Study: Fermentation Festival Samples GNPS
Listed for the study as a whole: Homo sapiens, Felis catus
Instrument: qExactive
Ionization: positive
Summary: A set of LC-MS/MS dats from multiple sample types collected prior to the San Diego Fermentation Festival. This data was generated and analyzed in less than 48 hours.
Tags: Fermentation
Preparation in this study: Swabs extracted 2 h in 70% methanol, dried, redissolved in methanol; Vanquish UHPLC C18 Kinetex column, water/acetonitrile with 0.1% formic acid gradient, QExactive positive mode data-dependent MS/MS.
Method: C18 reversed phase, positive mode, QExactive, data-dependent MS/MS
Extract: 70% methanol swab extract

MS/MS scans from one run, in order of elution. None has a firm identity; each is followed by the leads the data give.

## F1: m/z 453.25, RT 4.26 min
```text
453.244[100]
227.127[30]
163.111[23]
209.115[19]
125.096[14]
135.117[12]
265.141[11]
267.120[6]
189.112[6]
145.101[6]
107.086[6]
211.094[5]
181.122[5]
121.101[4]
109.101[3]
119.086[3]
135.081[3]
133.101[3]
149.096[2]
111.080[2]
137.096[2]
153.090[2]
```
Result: Possibly a dimer of the ion at 227.127. By mass alone: 149.096 C10H13O+, 145.101 C11H13+, 135.117 C10H15+, 135.081 C9H11O+, 133.101 C10H13+, 125.096 C8H13O+, 119.086 C9H11+, 111.080 C7H11O+, 109.101 C8H13+, 107.086 C8H11+. No confident formula. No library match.

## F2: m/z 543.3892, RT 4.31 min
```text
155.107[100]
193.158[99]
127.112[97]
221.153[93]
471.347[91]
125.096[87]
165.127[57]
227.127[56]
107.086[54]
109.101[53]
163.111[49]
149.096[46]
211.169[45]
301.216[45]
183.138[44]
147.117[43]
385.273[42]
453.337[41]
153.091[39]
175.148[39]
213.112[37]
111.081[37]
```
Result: By mass alone: 165.127 C11H17O+, 155.107 C9H15O2+, 153.091 C9H13O2+, 149.096 C10H13O+, 147.117 C11H15+, 127.112 C8H15O+, 125.096 C8H13O+, 111.081 C7H11O+, 109.101 C8H13+, 107.086 C8H11+. No confident formula. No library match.

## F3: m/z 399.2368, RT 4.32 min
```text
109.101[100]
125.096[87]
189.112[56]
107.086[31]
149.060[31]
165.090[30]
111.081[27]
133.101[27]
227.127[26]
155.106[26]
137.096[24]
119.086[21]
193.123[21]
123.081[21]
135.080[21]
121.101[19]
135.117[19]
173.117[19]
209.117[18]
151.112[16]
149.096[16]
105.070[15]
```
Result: By mass alone: 151.112 C10H15O+, 149.096 C10H13O+, 137.096 C9H13O+, 135.117 C10H15+, 135.080 C9H11O+, 133.101 C10H13+, 125.096 C8H13O+, 123.081 C8H11O+, 119.086 C9H11+, 111.081 C7H11O+, 109.101 C8H13+, 107.086 C8H11+, 105.070 C8H9+. No confident formula. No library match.

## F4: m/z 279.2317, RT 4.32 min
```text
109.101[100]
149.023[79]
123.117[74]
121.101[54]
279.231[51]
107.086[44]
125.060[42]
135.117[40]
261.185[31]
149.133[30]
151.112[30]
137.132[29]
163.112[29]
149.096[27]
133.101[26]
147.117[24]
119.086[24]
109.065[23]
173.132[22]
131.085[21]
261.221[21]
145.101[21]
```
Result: By mass alone: 163.112 C11H15O+, 151.112 C10H15O+, 149.133 C11H17+, 149.096 C10H13O+, 147.117 C11H15+, 137.132 C10H17+, 135.117 C10H15+, 133.101 C10H13+, 125.060 C7H9O2+, 123.117 C9H15+, 119.086 C9H11+, 109.101 C8H13+, 109.065 C7H9O+, 107.086 C8H11+. No confident formula. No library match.

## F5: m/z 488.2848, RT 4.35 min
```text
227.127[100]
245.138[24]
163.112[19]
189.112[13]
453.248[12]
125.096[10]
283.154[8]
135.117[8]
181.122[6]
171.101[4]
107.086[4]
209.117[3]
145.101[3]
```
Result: By mass alone: 163.112 C11H15O+, 135.117 C10H15+, 125.096 C8H13O+. No confident formula. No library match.

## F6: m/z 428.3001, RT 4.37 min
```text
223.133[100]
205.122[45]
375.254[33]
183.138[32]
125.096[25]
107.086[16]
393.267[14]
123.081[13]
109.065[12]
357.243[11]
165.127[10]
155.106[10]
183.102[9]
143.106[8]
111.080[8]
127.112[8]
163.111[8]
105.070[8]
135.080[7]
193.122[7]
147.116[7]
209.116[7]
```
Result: By mass alone: 163.111 C11H15O+, 147.116 C11H15+, 143.106 C8H15O2+, 135.080 C9H11O+, 127.112 C8H15O+, 125.096 C8H13O+, 123.081 C8H11O+, 111.080 C7H11O+, 109.065 C7H9O+, 107.086 C8H11+, 105.070 C8H9+. No confident formula. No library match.

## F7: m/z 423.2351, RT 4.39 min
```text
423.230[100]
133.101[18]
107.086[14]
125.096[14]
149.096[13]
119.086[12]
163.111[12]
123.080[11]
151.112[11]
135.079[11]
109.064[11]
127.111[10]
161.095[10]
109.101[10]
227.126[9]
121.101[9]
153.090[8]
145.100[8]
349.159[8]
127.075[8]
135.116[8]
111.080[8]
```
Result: By mass alone: 151.112 C10H15O+, 149.096 C10H13O+, 133.101 C10H13+, 125.096 C8H13O+, 123.080 C8H11O+, 119.086 C9H11+, 109.101 C8H13+, 107.086 C8H11+. No confident formula. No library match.

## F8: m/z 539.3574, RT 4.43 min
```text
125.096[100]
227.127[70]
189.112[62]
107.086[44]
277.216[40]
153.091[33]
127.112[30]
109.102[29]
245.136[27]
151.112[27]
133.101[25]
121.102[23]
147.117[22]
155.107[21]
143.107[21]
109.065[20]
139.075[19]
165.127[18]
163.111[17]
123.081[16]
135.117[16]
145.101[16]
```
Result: By mass alone: 165.127 C11H17O+, 155.107 C9H15O2+, 151.112 C10H15O+, 147.117 C11H15+, 145.101 C11H13+, 143.107 C8H15O2+, 135.117 C10H15+, 133.101 C10H13+, 127.112 C8H15O+, 125.096 C8H13O+, 123.081 C8H11O+, 109.102 C8H13+, 109.065 C7H9O+, 107.086 C8H11+. No confident formula. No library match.

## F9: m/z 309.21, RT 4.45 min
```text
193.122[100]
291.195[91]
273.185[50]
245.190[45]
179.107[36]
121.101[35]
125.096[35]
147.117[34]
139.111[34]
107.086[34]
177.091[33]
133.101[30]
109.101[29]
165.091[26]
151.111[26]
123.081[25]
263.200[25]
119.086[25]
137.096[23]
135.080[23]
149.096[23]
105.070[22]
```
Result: By mass alone: 147.117 C11H15+, 133.101 C10H13+, 119.086 C9H11+, 109.101 C8H13+, 107.086 C8H11+, 105.070 C8H9+. No confident formula. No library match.

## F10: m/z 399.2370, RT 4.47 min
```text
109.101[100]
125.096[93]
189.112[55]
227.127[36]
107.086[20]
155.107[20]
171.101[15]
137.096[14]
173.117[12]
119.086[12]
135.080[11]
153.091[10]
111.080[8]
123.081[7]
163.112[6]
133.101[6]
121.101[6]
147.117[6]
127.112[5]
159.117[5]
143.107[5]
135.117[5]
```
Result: By mass alone: 173.117 C9H17O3+, 163.112 C11H15O+, 159.117 C12H15+, 155.107 C9H15O2+, 147.117 C11H15+, 143.107 C8H15O2+, 137.096 C9H13O+, 135.117 C10H15+, 135.080 C9H11O+, 133.101 C10H13+, 127.112 C8H15O+, 125.096 C8H13O+, 123.081 C8H11O+, 119.086 C9H11+, 111.080 C7H11O+, 109.101 C8H13+, 107.086 C8H11+. No confident formula. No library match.

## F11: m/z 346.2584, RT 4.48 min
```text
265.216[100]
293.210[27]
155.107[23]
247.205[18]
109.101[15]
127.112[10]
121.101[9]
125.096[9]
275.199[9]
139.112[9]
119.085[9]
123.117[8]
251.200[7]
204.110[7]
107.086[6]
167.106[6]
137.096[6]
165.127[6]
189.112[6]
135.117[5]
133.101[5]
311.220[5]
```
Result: By mass alone: 155.107 C9H15O2+, 139.112 C9H15O+, 137.096 C9H13O+, 135.117 C10H15+, 133.101 C10H13+, 127.112 C8H15O+, 125.096 C8H13O+, 123.117 C9H15+, 119.085 C9H11+, 109.101 C8H13+, 107.086 C8H11+. No confident formula. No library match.

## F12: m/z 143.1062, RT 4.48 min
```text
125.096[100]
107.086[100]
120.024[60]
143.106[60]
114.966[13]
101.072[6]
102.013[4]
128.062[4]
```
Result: By mass alone: 125.096 C8H13O+, 101.072 C4H9N2O+. No confident formula. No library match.

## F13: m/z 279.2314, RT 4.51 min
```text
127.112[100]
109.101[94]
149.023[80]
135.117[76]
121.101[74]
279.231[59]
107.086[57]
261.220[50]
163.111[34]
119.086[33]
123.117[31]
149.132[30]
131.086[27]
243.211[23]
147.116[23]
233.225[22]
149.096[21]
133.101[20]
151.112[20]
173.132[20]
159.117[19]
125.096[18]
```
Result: By mass alone: 151.112 C10H15O+, 149.132 C11H17+, 149.096 C10H13O+, 147.116 C11H15+, 135.117 C10H15+, 133.101 C10H13+, 127.112 C8H15O+, 125.096 C8H13O+, 123.117 C9H15+, 119.086 C9H11+, 109.101 C8H13+, 107.086 C8H11+. No confident formula. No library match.

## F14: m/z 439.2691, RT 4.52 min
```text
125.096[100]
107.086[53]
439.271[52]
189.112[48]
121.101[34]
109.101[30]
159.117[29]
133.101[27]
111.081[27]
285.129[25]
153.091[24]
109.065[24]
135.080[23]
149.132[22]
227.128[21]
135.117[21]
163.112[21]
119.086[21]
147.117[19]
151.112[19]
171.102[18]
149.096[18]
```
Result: By mass alone: 171.102 C9H15O3+, 163.112 C11H15O+, 159.117 C12H15+, 151.112 C10H15O+, 149.132 C11H17+, 147.117 C11H15+, 135.117 C10H15+, 135.080 C9H11O+, 133.101 C10H13+, 125.096 C8H13O+, 119.086 C9H11+, 111.081 C7H11O+, 109.101 C8H13+, 109.065 C7H9O+, 107.086 C8H11+. No confident formula. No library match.

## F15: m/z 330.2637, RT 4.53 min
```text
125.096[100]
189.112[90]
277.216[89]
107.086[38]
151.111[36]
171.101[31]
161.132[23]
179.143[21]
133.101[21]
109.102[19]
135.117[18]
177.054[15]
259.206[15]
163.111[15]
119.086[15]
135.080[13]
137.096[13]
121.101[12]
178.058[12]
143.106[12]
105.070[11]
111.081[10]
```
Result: By mass alone: 171.101 C9H15O3+, 143.106 C8H15O2+, 125.096 C8H13O+, 119.086 C9H11+, 111.081 C7H11O+, 109.102 C8H13+, 107.086 C8H11+, 105.070 C8H9+. No confident formula. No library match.

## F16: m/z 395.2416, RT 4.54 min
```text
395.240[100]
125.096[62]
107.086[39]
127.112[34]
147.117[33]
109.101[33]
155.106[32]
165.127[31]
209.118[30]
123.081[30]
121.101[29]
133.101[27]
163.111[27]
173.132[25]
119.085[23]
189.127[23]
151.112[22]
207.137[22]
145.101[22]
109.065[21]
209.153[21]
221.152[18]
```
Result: By mass alone: 173.132 C13H17+, 165.127 C11H17O+, 163.111 C11H15O+, 155.106 C9H15O2+, 151.112 C10H15O+, 147.117 C11H15+, 145.101 C11H13+, 133.101 C10H13+, 127.112 C8H15O+, 125.096 C8H13O+, 123.081 C8H11O+, 119.085 C9H11+, 109.101 C8H13+, 109.065 C7H9O+, 107.086 C8H11+. No confident formula. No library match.

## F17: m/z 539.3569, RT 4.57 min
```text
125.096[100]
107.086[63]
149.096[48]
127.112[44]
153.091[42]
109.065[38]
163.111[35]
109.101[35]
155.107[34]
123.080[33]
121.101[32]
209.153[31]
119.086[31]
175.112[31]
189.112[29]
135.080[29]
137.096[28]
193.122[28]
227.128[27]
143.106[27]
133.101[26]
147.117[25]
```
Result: By mass alone: 155.107 C9H15O2+, 147.117 C11H15+, 143.106 C8H15O2+, 137.096 C9H13O+, 135.080 C9H11O+, 133.101 C10H13+, 127.112 C8H15O+, 125.096 C8H13O+, 123.080 C8H11O+, 119.086 C9H11+, 109.101 C8H13+, 109.065 C7H9O+, 107.086 C8H11+. No confident formula. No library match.

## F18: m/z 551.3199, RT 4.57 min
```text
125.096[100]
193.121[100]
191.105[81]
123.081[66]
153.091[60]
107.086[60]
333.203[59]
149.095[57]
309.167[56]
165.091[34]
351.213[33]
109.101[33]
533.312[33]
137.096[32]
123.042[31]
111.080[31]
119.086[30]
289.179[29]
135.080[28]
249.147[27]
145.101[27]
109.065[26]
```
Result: By mass alone: 153.091 C9H13O2+, 145.101 C11H13+, 137.096 C9H13O+, 135.080 C9H11O+, 125.096 C8H13O+, 123.081 C8H11O+, 119.086 C9H11+, 111.080 C7H11O+, 109.101 C8H13+, 109.065 C7H9O+, 107.086 C8H11+. No confident formula. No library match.

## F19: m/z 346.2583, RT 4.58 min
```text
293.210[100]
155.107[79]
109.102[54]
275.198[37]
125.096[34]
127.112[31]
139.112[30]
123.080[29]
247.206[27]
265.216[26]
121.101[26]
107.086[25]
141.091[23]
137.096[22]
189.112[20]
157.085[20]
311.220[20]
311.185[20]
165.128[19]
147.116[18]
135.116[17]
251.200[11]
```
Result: By mass alone: 155.107 C9H15O2+, 141.091 C8H13O2+, 139.112 C9H15O+, 137.096 C9H13O+, 135.116 C10H15+, 127.112 C8H15O+, 125.096 C8H13O+, 123.080 C8H11O+, 109.102 C8H13+, 107.086 C8H11+. No confident formula. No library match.

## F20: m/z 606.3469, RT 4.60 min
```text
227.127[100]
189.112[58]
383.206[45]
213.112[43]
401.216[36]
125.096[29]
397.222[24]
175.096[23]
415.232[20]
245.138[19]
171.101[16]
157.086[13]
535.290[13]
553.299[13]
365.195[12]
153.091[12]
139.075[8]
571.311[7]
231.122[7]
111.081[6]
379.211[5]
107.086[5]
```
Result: By mass alone: 171.101 C9H15O3+, 157.086 C8H13O3+, 125.096 C8H13O+, 111.081 C7H11O+, 107.086 C8H11+. No confident formula. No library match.

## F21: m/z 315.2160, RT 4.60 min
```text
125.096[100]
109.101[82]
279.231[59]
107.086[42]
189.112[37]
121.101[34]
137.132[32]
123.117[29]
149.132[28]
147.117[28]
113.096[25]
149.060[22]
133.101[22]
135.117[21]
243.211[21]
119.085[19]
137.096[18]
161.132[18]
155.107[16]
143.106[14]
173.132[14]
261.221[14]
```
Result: By mass alone: 155.107 C9H15O2+, 149.132 C11H17+, 143.106 C8H15O2+, 137.132 C10H17+, 137.096 C9H13O+, 135.117 C10H15+, 125.096 C8H13O+, 123.117 C9H15+, 113.096 C7H13O+, 109.101 C8H13+, 107.086 C8H11+. No confident formula. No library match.

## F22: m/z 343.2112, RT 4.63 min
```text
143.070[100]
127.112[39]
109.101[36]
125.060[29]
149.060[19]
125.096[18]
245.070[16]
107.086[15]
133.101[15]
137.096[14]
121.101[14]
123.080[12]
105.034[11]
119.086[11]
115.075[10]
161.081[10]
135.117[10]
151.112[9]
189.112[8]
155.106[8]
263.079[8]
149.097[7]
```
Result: By mass alone: 151.112 C10H15O+, 143.070 C7H11O3+, 137.096 C9H13O+, 135.117 C10H15+, 133.101 C10H13+, 127.112 C8H15O+, 125.096 C8H13O+, 125.060 C7H9O2+, 123.080 C8H11O+, 119.086 C9H11+, 115.075 C6H11O2+, 109.101 C8H13+, 107.086 C8H11+. No confident formula. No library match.
